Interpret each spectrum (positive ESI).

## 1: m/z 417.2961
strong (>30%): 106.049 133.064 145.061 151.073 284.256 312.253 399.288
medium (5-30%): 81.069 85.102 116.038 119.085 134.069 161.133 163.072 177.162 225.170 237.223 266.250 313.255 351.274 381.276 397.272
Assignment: The ion is C21H41N2O6+. This scan alone may not settle the call. Observed at 3.9 min.

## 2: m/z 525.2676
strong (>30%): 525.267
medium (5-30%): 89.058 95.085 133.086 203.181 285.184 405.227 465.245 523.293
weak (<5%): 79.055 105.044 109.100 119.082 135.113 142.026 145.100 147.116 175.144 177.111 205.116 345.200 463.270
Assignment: Neutral losses: C2H4O2 to 465.245. Fragments with one fitting formula: 147.116 C11H15+, 145.100 C11H13+, 135.113 C5H15N2O2+, 133.086 C6H13O3+, 109.100 C8H13+, 105.044 C6H5N2+, 95.085 C7H11+. Formula: undetermined. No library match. Observed at 3.9 min.

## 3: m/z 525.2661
strong (>30%): 525.266 [precursor]
medium (5-30%): 133.085 [C6H13O3+] 133.099 203.181 371.225 [C16H35O9+] 465.245 [C23H38NaO8+ (loss of C2H4O2)] 523.286
weak (<5%): 85.101 [C6H13+] 89.059 [C4H9O2+] 95.085 [C7H11+] 105.068 121.100 [C9H13+] 142.026 [C6H6O4+•] 147.115 177.113 285.184 [C19H25O2+] 345.202 [C19H30NaO4+] 405.231 406.227 466.250 511.383 522.382
Assignment: Best ion formula, uncertain: C25H42NaO10+. Observed at 3.8 min.

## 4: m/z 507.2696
strong (>30%): 507.270 [precursor]
medium (5-30%): 176.993 195.004 313.275
weak (<5%): 83.087 95.083 107.086 109.099 131.083 133.086 [C6H13O3+] 137.127 222.171 269.036 314.281 339.289 [C21H39O3+] 415.220 [C19H37NaO6P+ (loss of C3H8O3)] 433.236 458.328 469.345 489.251 504.349 505.318
Assignment: A weak lead: LPG 16:0, C22H45O9P, [M+Na]+. Observed at 3.8 min.

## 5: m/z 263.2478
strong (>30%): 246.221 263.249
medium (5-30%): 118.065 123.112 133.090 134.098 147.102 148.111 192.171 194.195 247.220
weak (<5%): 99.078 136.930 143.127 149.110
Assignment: Neutral losses: NH3 to 246.221. Tentative formulas, best first: C17H31N2+ 0.81. Top candidate: [M+H]+ of C17H30N2. Under C17H31N2+: fragment formulas: 246.221 C17H28N+, 148.111 C10H14N+, 118.065 C8H8N+. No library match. Observed at 3.9 min.

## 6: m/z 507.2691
strong (>30%): 507.270 [precursor]
medium (5-30%): 176.992 [C3H7NaO5P+] 195.003 [C3H9NaO6P+] 313.271 [C19H37O3+]
weak (<5%): 79.052 89.059 [C4H9O2+] 95.086 [C7H11+] 123.118 136.936 155.102 269.041 277.009 314.276 337.273 [C21H37O3+] 339.286 [C19H40NaO3+] 364.968 415.219 [C19H37NaO6P+ (loss of C3H8O3)] 433.194 [C18H35NaO8P+ (loss of C4H10O)] 489.261 504.361 505.317 505.360
Assignment: Probably LPG 16:0, C22H45O9P, as [M+Na]+. Observed at 3.8 min.

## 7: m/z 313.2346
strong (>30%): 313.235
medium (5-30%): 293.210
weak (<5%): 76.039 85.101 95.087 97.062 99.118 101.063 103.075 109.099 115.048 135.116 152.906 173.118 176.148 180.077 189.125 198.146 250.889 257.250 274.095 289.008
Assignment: The ion is C16H34NaO4+. Another ion of the same compound would help confirm this. Observed at 4.0 min.

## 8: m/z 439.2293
strong (>30%): 439.231 [precursor]
medium (5-30%): 93.070 [C7H9+] 107.085 [C8H11+] 121.100 [C9H13+] 177.163 [C13H21+] 379.208 [C19H32NaO6+ (loss of C2H4O2)] 437.247
weak (<5%): 95.090 111.120 133.087 135.117 162.104 165.086 209.086 258.156 299.257 [C18H35O3+] 317.203 319.191 380.214 395.297 436.281 437.196
Assignment: Best ion formula, uncertain: C21H36NaO8+. Observed at 4.0 min.

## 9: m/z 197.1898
strong (>30%): 81.071 83.085 [C6H11+] 95.086 [C7H11+] 141.127 [C9H17O+ (loss of C4H8)] 197.189 [precursor]
medium (5-30%): 85.066 87.080 [C5H11O+] 96.091 97.101 [C7H13+] 108.108 109.100 [C8H13+ (loss of C5H12O)] 123.119 142.132 142.967 172.986 179.177
weak (<5%): 99.079 101.094 111.115 157.207 159.139 180.181
Assignment: Likely formula C13H24O ([M+H]+, ion C13H25O+). This scan alone may not settle the call. Observed at 3.9 min.

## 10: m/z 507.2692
strong (>30%): 507.268 [precursor]
medium (5-30%): 89.060 [C4H9O2+] 195.002 [C3H9NaO6P+] 313.273 [C19H37O3+] 339.287 [C21H39O3+]
weak (<5%): 83.084 [C6H11+] 95.085 [C7H11+] 133.088 163.147 [C12H19+] 175.144 176.990 190.132 203.176 204.185 269.036 314.276 412.324 415.223 [C21H36O6P+ (loss of CH9NaO3)] 458.331 490.268 504.367 505.314
Assignment: A weak lead: LPG 16:0, C22H45O9P, [M+Na]+. Observed at 3.8 min.

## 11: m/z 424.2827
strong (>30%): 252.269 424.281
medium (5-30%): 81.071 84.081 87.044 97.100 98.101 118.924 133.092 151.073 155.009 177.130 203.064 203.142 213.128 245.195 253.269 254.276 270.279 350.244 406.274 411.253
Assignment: Best ion formula, uncertain: C20H43NO6P+. This scan alone may not settle the call. Observed at 4.1 min.

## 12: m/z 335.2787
strong (>30%): 89.059 133.086 195.123 [C8H19O5+]
medium (5-30%): 85.100 [C6H13+] 107.069 135.078 141.165 161.093 177.112 196.126 333.150
weak (<5%): 90.059 120.057 134.091 149.132 [C11H17+] 175.150 179.114
Assignment: Likely formula C18H38O5 ([M+H]+, ion C18H39O5+). This scan alone may not settle the call. Observed at 4.0 min.
Ranked candidates for C18H38O5 [M+H]+: 2-[2-[2-(2-decoxyethoxy)ethoxy]ethoxy]ethanol, CCCCCCCCCCOCCOCCOCCOCCO (0.25); 2-[2-[2-(2-decan-4-yloxyethoxy)ethoxy]ethoxy]ethanol, CCCCCCC(CCC)OCCOCCOCCOCCO (0.06); 2-[2-[2-[2-(3-methylnonoxy)ethoxy]ethoxy]ethoxy]ethanol, CCCCCCC(C)CCOCCOCCOCCOCCO (0.04); 2-[2-[2-[2-(2-methylnonoxy)ethoxy]ethoxy]ethoxy]ethanol, CCCCCCCC(C)COCCOCCOCCOCCO (0.03); 2-[2-[2-[2-(2-ethyloctoxy)ethoxy]ethoxy]ethoxy]ethanol, CCCCCCC(CC)COCCOCCOCCOCCO (0.03); other (0.59)

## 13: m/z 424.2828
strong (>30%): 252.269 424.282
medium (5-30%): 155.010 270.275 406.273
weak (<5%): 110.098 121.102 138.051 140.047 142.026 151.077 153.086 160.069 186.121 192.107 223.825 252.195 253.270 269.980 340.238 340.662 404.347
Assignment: Best ion formula, uncertain: C20H43NO6P+. Observed at 4.0 min.

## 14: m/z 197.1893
strong (>30%): 141.127 [C9H17O+ (loss of C4H8)] 197.189 [precursor]
medium (5-30%): 81.070 [C6H9+] 123.116 [C9H15+ (loss of C4H10O)]
weak (<5%): 179.177
Assignment: Likely formula C13H24O ([M+H]+, ion C13H25O+). Observed at 3.8 min.

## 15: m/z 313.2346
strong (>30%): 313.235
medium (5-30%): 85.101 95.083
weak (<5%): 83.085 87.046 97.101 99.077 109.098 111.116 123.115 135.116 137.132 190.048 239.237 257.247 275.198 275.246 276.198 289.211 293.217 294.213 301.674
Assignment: Best ion formula, uncertain: C16H34NaO4+. Another ion of the same compound would help confirm this. Observed at 4.0 min.

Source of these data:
Sample origin: Homo sapiens
Instrument: maXis
Extract: 90% ethanol
Method: RP C18 LC-MS/MS positive, maXis qTOF
Material: feces (swab extract)
Project: AMG 500 antibiotics 09222016
MassIVE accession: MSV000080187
